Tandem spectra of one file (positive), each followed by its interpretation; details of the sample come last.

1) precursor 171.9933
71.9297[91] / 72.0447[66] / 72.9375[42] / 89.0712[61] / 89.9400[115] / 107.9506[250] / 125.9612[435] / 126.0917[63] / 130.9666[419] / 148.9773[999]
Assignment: Reads as iron adduct ion (FeC4H8N2O2+). Observed at 467 s.

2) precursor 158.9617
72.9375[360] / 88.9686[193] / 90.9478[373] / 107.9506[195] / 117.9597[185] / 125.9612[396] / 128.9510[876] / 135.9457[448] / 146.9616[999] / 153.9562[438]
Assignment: Likely inorganic or metal-containing ion. Observed at 471 s.

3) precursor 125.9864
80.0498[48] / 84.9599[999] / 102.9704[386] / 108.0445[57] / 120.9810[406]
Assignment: Reads as calcium adduct ion (CaC3H4NO2+). Observed at 475 s.

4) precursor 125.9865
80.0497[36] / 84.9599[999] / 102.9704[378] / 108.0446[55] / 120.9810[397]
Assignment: Reads as calcium adduct ion (CaC3H4NO2+). Observed at 485 s.

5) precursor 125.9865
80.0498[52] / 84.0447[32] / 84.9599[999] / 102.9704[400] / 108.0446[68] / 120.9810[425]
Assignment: Reads as calcium adduct ion (CaC3H4NO2+). Observed at 466 s.

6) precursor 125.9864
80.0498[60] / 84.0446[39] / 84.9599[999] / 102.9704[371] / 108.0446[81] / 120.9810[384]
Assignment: Reads as calcium adduct ion (CaC3H4NO2+). Observed at 456 s.

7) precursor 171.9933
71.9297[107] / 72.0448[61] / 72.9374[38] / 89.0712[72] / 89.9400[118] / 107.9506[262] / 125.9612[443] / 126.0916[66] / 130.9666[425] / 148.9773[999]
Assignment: Reads as iron adduct ion (FeC4H8N2O2+). Observed at 476 s.

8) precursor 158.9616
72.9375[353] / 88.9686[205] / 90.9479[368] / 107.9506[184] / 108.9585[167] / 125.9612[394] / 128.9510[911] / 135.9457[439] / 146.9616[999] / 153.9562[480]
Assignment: Likely inorganic or metal-containing ion. Observed at 453 s.

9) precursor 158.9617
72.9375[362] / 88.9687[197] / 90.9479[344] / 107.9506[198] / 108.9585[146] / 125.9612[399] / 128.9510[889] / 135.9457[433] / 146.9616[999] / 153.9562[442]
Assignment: Likely inorganic or metal-containing ion. Observed at 463 s.

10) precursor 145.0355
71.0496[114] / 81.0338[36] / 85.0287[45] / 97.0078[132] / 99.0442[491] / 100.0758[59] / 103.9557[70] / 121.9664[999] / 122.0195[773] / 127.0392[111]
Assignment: By mass alone: 99.0442 C5H7O2+, 71.0496 C4H7O+. No confident formula. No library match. Observed at 462 s.

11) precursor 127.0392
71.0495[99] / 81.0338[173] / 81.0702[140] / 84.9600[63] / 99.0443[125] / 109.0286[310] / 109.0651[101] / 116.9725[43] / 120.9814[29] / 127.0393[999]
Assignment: Composition C6H7O3+; not identified further. A better scan would help confirm this. Observed at 480 s.
Peaks: 127.0393 C6H7O3+ (precursor); 109.0286 C6H5O2+; 99.0443 C5H7O2+; 81.0338 C5H5O+; 71.0495 C4H7O+

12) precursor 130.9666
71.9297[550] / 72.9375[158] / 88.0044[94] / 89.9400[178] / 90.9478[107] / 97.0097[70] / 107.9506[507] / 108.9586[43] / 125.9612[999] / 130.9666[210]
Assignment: Likely inorganic or metal-containing ion. Observed at 481 s.

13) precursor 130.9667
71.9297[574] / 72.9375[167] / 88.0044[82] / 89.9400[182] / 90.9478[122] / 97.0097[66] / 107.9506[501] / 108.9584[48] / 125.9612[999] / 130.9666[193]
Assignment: Likely inorganic or metal-containing ion. Observed at 472 s.

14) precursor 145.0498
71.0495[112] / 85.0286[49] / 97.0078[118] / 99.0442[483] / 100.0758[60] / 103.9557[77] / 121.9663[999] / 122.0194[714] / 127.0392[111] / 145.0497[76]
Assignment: Composition C6H9O4+; not identified further. Much of the strong signal is not assigned to this ion. Observed at 459 s.

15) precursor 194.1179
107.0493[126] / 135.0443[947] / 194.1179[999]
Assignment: [M]+ of C11H16NO2; a weak lead is (4-carboxyphenyl)methyl-trimethylazanium, C[N+](C)(C)Cc1ccc(C(=O)O)cc1 or something close to it. Observed at 470 s.
Peaks: 194.1179 C11H16NO2+ (precursor); 135.0443 C8H7O2+; 107.0493 C7H7O+
Ranked candidates for C11H16NO2 [M]+: 45% (4-carboxyphenyl)methyl-trimethylazanium, C[N+](C)(C)Cc1ccc(C(=O)O)cc1; 6% (3-carboxyphenyl)methyl-trimethylazanium, C[N+](C)(C)Cc1cccc(C(=O)O)c1; 49% something else

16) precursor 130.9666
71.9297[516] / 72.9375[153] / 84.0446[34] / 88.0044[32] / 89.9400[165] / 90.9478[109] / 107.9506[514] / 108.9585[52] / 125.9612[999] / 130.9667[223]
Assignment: Likely inorganic or metal-containing ion. Observed at 453 s.

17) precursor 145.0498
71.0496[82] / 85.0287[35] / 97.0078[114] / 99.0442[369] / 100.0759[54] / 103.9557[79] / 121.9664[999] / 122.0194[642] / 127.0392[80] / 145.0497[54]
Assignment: Composition C6H9O4+; not identified further. Much of the strong signal is not assigned to this ion. Observed at 479 s.

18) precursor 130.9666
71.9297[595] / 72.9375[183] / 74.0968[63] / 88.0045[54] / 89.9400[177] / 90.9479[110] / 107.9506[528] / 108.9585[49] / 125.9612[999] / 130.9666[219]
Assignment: Likely inorganic or metal-containing ion. Observed at 463 s.

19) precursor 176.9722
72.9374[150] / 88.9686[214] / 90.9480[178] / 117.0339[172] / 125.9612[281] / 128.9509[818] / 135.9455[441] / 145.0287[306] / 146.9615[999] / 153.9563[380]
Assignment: Reads as iron adduct ion (FeC4H6N2ONa+). Observed at 457 s.

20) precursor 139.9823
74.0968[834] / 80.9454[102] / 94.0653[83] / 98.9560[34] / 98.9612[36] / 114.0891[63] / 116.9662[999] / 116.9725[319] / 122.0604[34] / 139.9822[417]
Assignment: Likely inorganic or metal-containing ion. A better scan would help confirm this. Observed at 457 s.

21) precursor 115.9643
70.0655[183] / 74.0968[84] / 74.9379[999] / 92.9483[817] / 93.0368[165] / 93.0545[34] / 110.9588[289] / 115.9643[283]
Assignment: Likely inorganic or metal-containing ion. Observed at 483 s.

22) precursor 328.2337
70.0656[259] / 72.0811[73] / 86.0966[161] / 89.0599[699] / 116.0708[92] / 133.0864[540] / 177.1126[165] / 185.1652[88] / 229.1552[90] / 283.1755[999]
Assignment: Tentative composition C14H34NO7+. Likely class: Organooxygen compounds. Observed at 460 s.
Peaks: 283.1755 C12H27O7+; 177.1126 C8H17O4+; 133.0864 C6H13O3+; 89.0599 C4H9O2+

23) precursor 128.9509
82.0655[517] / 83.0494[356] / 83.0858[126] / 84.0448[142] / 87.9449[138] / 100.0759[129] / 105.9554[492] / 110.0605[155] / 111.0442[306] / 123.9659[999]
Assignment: No confident formula. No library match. Observed at 454 s.

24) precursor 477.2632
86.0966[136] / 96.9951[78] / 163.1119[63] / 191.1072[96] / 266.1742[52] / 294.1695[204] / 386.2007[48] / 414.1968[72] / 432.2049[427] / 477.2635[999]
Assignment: Losses from the precursor: C2H7N to 432.2049, C3H9NO2 to 386.2007. By mass alone: 163.1119 C11H15O+, 86.0966 C5H12N+. Commonly read as 86.0966 (leucine or isoleucine immonium), though other structures fit. No confident formula. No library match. Observed at 455 s.

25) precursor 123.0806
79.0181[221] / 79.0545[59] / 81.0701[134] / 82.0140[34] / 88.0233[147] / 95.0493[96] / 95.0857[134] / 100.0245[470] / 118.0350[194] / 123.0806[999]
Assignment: C8H11O+; most likely C8H10O as [M+H]+. No structure assigned. Observed at 484 s.

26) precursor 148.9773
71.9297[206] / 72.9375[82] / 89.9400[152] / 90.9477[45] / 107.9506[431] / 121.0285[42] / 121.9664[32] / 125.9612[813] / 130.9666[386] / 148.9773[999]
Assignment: Reads as iron adduct ion (FeC2H7NO3+). Observed at 459 s.

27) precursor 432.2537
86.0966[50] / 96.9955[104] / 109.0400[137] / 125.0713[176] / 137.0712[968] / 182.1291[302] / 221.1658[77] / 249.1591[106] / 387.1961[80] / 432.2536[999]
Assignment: Tentative composition C19H35N4O7+. What was isolated is the M+1 isotope of that ion. Observed at 477 s.

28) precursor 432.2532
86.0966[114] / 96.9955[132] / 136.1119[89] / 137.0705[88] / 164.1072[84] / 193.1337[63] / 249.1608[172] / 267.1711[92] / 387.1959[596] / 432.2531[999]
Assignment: Losses from the precursor: C2H7N to 387.1959. By mass alone: 164.1072 C10H14NO+, 136.1119 C9H14N+, 86.0966 C5H12N+. Commonly read as 86.0966 (leucine or isoleucine immonium), though other structures fit. Tentative formulas, best first: C20H38N3O5S+ (score 0.23, explains 89%). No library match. Observed at 455 s.

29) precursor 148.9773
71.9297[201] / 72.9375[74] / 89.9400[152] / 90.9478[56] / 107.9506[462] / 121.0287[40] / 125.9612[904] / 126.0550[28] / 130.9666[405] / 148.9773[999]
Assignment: Reads as iron adduct ion (FeC2H7NO3+). Observed at 469 s.

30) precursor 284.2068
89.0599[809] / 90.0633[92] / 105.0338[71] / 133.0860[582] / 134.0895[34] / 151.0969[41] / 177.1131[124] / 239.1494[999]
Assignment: Tentatively 3,6,9,12,15-Pentaoxaheptadecan-1-ol, CCOCCOCCOCCOCCOCCO (C12H26O6, [M+NH4]+). Likely class: Organooxygen compounds. Observed at 462 s.
Peaks: 239.1494 C10H23O6+; 151.0969 C6H15O4+; 133.0860 C6H13O3+; 105.0338 C7H5O+; 89.0599 C4H9O2+
Ranked candidates for C12H26O6 [M+NH4]+: 55% 3,6,9,12,15-Pentaoxaheptadecan-1-ol, CCOCCOCCOCCOCCOCCO; 45% something else

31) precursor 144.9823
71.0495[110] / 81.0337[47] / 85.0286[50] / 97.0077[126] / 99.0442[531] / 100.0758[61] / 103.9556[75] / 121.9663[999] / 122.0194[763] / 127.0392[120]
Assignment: Likely inorganic or metal-containing ion. A better scan would help confirm this. Observed at 457 s.

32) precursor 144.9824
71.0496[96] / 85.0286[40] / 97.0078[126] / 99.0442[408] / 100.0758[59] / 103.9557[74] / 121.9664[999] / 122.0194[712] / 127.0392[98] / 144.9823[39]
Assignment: Likely inorganic or metal-containing ion. A better scan would help confirm this. Observed at 467 s.

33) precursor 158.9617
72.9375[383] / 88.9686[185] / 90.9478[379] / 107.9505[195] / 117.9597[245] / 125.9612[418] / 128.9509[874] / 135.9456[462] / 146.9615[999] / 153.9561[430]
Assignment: Likely inorganic or metal-containing ion. Observed at 481 s.

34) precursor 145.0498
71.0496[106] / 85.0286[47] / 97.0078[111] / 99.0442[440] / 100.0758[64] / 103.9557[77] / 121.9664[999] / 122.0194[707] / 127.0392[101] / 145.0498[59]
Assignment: Composition C6H9O4+; not identified further. Much of the strong signal is not assigned to this ion. Observed at 468 s.

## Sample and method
Instrument: Q Exactive
Method: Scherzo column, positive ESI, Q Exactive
Run type: blank
Study: Tomato Endophyte Positive Mode
